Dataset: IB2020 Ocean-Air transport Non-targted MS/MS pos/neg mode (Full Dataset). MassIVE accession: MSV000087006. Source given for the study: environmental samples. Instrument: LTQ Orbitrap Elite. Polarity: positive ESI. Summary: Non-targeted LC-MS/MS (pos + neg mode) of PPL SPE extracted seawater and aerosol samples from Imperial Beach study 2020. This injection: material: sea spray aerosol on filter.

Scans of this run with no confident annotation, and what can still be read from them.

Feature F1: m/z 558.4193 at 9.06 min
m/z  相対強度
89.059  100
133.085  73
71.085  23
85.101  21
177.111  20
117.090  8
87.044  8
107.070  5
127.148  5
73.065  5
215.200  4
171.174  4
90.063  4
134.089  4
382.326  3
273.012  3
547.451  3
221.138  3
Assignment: [M+NH4]+ of C27H56O10; best candidate, uncertain: CCCCCCCCCOCCOCCOCCOCCOCCOCCOCCOCCOCCO. Likely class: Organooxygen compounds. (p = 0.54).
Structure candidates for C27H56O10 [M+NH4]+, most likely first: CCCCCCCCCOCCOCCOCCOCCOCCOCCOCCOCCOCCO 54%; not listed 46%
Peak formulas, by exact mass: m/z 215.200 C13H27O2+; m/z 177.111 C8H17O4+; m/z 171.174 C11H23O+; m/z 133.085 C6H13O3+; m/z 127.148 C9H19+; m/z 117.090 C6H13O2+; m/z 107.070 C4H11O3+; m/z 89.059 C4H9O2+; m/z 87.044 C4H7O2+; m/z 85.101 C6H13+; m/z 73.065 C4H9O+; m/z 71.085 C5H11+

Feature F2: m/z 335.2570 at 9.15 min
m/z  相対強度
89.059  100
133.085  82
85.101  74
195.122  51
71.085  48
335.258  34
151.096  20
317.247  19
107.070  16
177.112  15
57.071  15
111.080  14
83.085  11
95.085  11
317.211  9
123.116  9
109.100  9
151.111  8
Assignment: C21H35O3+; most likely C21H34O3 as [M+H]+. No structure assigned. (p = 0.82).
Peak formulas, by exact mass: m/z 335.258 C21H35O3+ precursor; m/z 317.247 C21H33O2+; m/z 151.111 C10H15O+; m/z 123.116 C9H15+; m/z 111.080 C7H11O+; m/z 109.100 C8H13+; m/z 107.070 C4H11O3+; m/z 95.085 C7H11+; m/z 85.101 C6H13+; m/z 83.085 C6H11+; m/z 71.085 C5H11+; m/z 57.071 C4H9+

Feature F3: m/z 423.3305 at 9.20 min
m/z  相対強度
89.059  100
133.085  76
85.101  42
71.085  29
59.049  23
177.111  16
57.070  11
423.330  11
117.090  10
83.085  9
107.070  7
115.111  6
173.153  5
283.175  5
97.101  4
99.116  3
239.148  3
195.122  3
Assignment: Tentatively CCCCCCCCCCOCCOCCOCCOCCOCCOCCO or a related isomer (C22H46O7, [M+H]+). Likely class: Organooxygen compounds. (p = 0.58).
Structure candidates for C22H46O7 [M+H]+, most likely first: CCCCCCCCCCOCCOCCOCCOCCOCCOCCO 58%; not listed 42%
Peak formulas, by exact mass: m/z 423.330 C22H47O7+ precursor; m/z 283.175 C12H27O7+; m/z 177.111 C8H17O4+; m/z 173.153 C10H21O2+; m/z 133.085 C6H13O3+; m/z 117.090 C6H13O2+; m/z 115.111 C7H15O+; m/z 107.070 C4H11O3+; m/z 89.059 C4H9O2+; m/z 85.101 C6H13+; m/z 83.085 C6H11+; m/z 71.085 C5H11+; m/z 59.049 C3H7O+; m/z 57.070 C4H9+
